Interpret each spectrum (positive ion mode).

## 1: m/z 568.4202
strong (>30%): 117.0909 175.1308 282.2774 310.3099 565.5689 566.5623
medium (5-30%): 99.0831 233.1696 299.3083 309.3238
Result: Tentative composition C32H58NO7+. A better scan would help confirm this. Much of the strong signal is not assigned to this ion. Retention 535 s.

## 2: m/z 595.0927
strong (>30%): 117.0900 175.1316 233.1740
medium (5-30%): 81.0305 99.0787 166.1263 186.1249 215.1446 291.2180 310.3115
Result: No annotation. Retention 548 s.

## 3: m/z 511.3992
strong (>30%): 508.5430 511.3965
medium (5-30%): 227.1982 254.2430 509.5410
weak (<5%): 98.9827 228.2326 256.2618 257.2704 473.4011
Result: Tentative composition C28H56NaO6+. A better scan would help confirm this. Retention 521 s.

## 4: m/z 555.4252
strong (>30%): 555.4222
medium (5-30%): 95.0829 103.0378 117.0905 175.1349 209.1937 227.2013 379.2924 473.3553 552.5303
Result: The ion is C30H60NaO7+. A better scan would help confirm this. Retention 521 s.

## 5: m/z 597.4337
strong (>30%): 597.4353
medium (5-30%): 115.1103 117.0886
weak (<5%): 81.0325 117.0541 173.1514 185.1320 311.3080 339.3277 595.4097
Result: Tentative composition C32H62NaO8+. This ion alone may not settle the call. Retention 520 s.

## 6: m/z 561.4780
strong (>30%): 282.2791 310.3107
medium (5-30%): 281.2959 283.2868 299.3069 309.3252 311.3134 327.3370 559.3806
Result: Ranked ion formulas (unconfirmed): C38H61N2O+ (score 0.58, explains 76%). If right, neutral C38H60N2O, [M+H]+. Under C38H61N2O+: peaks explained: 327.3370 C20H43N2O+, 310.3107 C20H40NO+, 309.3252 C20H41N2+, 299.3069 C18H39N2O+, 282.2791 C18H36NO+, 281.2959 C18H37N2+. Retention 546 s.

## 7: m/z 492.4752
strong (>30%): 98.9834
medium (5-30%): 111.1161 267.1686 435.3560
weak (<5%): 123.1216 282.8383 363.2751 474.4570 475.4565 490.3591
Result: The ion is C32H62NO2+. A better scan would help confirm this. Much of the strong signal is not assigned to this ion. Retention 559 s.

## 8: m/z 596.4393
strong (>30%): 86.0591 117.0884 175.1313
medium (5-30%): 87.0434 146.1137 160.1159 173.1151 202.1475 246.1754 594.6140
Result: Fragments with one fitting formula: 87.0434 C4H7O2+, 86.0591 C4H8NO+. Retention 528 s.

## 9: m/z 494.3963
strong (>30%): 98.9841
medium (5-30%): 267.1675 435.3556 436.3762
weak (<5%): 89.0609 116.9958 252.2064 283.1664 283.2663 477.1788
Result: Tentative composition C26H57NO5P+. A better scan would help confirm this. Estimated probability 0.74. Retention 541 s.
Peak assignments: 98.9841 H4O4P+; 283.1664 C12H28O5P+

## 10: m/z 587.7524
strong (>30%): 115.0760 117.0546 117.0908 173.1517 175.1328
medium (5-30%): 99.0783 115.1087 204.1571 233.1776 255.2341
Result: Fragments with one fitting formula: 117.0546 C5H9O3+, 115.0760 C6H11O2+. Retention 523 s.

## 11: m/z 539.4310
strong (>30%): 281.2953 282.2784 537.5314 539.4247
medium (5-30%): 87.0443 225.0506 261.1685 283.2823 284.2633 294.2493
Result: Fragments with one fitting formula: 87.0443 C4H7O2+. Retention 549 s.

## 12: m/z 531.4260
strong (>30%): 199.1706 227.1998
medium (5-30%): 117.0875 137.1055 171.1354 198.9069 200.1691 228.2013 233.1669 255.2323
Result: The ion is C30H59O7+. A better scan would help confirm this. Retention 525 s.

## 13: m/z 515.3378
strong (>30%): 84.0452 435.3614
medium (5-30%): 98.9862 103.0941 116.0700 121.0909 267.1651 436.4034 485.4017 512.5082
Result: Fragments with one fitting formula: 116.0700 C5H10NO2+, 84.0452 C4H6NO+. Commonly read as 84.0452 (glutamate or glutamine fragment), though other structures fit. Retention 563 s.

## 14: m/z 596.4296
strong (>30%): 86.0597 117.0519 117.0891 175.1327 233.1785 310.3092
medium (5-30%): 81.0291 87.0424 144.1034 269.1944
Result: Fragments with one fitting formula: 86.0597 C4H8NO+. Retention 525 s.

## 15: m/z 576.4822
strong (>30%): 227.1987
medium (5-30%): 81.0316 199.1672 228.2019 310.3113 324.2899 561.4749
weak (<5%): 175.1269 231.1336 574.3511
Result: Tentative composition C32H66NO7+. Estimated probability 0.60. Retention 551 s.
Peak assignments: 227.1987 C14H27O2+; 310.3113 C20H40NO+

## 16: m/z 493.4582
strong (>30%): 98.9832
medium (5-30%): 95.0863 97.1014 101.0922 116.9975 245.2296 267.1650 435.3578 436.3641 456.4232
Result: Fragments with one fitting formula: 97.1014 C7H13+, 95.0863 C7H11+. Retention 561 s.

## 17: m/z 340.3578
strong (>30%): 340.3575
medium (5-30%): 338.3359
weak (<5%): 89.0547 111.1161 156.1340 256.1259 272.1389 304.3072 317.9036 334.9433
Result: Tentative composition C22H46NO+. A better scan would help confirm this. Retention 534 s.

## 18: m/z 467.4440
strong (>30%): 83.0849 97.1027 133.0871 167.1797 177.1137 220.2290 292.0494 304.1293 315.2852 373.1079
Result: Tentative composition C30H59O3+. A better scan would help confirm this. Retention 553 s.

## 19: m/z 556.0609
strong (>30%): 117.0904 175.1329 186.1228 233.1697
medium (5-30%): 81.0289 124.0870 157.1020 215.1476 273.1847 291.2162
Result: No confident match or formula. Retention 529 s.

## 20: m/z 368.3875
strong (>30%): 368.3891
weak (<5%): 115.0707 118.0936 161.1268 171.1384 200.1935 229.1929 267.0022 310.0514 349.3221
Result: Tentative composition C24H50NO+. A better scan would help confirm this. Retention 531 s.

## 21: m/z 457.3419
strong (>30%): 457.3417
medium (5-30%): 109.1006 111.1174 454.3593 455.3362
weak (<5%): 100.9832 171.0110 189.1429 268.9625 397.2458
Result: Tentative composition C28H45N2O3+. A better scan would help confirm this. Retention 532 s.

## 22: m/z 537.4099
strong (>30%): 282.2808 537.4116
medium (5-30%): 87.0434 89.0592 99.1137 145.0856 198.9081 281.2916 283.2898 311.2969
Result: Tentative composition C30H58NaO6+. This ion alone may not settle the call. Retention 557 s.

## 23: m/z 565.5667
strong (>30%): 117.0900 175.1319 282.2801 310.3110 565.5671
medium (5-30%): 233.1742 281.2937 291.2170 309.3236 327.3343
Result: [M+H]+ of C36H72N2O2; probably N-[2-(hexadecanoylamino)ethyl]octadecanamide, CCCCCCCCCCCCCCCCCC(=O)NCCNC(=O)CCCCCCCCCCCCCCC or a near isomer. Class: Fatty Acyls. Estimated probability 0.76. Retention 537 s.
Chance of each structure for C36H72N2O2 [M+H]+: N-[2-(hexadecanoylamino)ethyl]octadecanamide, CCCCCCCCCCCCCCCCCC(=O)NCCNC(=O)CCCCCCCCCCCCCCC 0.76; none of these 0.24
Peak assignments: 117.0900 C6H13O2+; 281.2937 C18H37N2+; 282.2801 C18H36NO+; 310.3110 C20H40NO+; 327.3343 C20H43N2O+; 565.5671 precursor

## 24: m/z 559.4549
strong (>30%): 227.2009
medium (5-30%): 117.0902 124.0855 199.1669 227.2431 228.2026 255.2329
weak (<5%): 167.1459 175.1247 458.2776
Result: Tentative composition C32H63O7+. Estimated probability 0.72. Retention 553 s.
Chance of each structure for C32H62O7 [M+H]+: CCCCCCCCCCCC(=O)OCCOCCOCCOCCOC(=O)CCCCCCCCCCC 0.17; none of these 0.83
Peak assignments: 117.0902 C6H13O2+; 227.2009 C14H27O2+; 255.2329 C16H31O2+

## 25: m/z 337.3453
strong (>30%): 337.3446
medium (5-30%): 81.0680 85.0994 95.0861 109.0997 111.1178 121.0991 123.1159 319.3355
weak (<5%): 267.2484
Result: Tentative composition C23H45O+. A better scan would help confirm this. Retention 517 s.

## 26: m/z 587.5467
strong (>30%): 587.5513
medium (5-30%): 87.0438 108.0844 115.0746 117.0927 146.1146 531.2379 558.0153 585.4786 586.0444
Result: Tentative composition C36H72N2NaO2+. This ion alone may not settle the call. Retention 543 s.

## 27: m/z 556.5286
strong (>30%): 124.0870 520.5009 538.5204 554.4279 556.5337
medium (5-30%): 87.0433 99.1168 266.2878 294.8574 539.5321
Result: Fragments with one fitting formula: 99.1168 C7H15+, 87.0433 C4H7O2+. Retention 561 s.

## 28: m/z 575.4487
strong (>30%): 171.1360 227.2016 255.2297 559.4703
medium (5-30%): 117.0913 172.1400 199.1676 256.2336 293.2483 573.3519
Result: The ion is C32H63O8+. A better scan would help confirm this. Retention 523 s.

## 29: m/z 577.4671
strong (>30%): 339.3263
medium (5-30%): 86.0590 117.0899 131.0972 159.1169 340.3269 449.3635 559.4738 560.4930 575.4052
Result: Tentative composition C32H65O8+. Estimated probability 0.63. Retention 519 s.
Chance of each structure for C32H64O8 [M+H]+: CCCCCCCCCCCCCCCCCC(=O)OCCCCOCCOCCOCCOCCOCCO 0.18; none of these 0.82
Peak assignments: 117.0899 C6H13O2+; 159.1169 C12H15+; 339.3263 C22H43O2+

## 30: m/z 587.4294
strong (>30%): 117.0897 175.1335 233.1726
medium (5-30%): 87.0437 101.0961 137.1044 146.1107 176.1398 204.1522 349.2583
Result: Tentative composition C36H59O6+. A better scan would help confirm this. Retention 554 s.

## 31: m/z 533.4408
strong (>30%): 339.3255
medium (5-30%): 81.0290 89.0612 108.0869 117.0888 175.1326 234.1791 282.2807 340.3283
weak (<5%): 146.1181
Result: Ion C30H61O7+, likely [M+H]+ of C30H60O7; structure open. A better scan would help confirm this. Estimated probability 0.92. Retention 520 s.
Chance of each structure for C30H60O7 [M+H]+: CCCCCCCCCCCCCCCCCCCC(=O)OCCOCCOCCOCCOCCO (in silico) 0.13; none of these 0.87
Peak assignments: 175.1326 C9H19O3+; 339.3255 C22H43O2+ (C8H18O5 lost)

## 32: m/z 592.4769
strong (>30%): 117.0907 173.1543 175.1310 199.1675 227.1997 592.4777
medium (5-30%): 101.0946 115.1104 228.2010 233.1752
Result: Tentative composition C32H66NO8+. A better scan would help confirm this. Estimated probability 0.81. Retention 521 s.
Peak assignments: 117.0907 C6H13O2+; 173.1543 C10H21O2+; 227.1997 C14H27O2+; 233.1752 C12H25O4+; 592.4777 precursor

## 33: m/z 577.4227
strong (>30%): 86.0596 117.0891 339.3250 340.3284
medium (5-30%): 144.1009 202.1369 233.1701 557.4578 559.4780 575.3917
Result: Tentative composition C33H62KO5+. This ion alone may not settle the call. Much of the strong signal is not assigned to this ion. Retention 517 s.

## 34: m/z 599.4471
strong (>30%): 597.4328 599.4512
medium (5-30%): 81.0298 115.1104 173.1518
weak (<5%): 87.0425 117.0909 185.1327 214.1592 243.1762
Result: Tentative composition C32H64NaO8+. This ion alone may not settle the call. Retention 520 s.

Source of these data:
Organism: Homo sapiens
Mass spectrometer: maXis
Preparation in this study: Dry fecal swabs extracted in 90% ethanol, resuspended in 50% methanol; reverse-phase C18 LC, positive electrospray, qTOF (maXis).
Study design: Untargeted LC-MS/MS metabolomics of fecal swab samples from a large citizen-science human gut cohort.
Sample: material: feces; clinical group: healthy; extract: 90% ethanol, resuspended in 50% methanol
Dataset: AmericanGut3K dataset
Accession: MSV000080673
